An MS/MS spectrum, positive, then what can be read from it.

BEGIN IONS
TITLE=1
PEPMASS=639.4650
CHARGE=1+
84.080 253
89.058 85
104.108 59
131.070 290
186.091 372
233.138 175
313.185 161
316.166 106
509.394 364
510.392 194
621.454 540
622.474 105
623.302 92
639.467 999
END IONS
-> Mass differences fit H2O to 621.454. Fragments with one fitting formula: 131.070 C6H11O3+, 104.108 C5H14NO+, 84.080 C5H10N+. Commonly read as 84.080 (lysine or pipecolate immonium), though other structures fit. No confident formula. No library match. tR 7.8 min.

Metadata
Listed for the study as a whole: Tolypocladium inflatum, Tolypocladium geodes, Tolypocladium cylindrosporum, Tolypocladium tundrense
Acquired on: 6545 Q-TOF LC/MS
Preparation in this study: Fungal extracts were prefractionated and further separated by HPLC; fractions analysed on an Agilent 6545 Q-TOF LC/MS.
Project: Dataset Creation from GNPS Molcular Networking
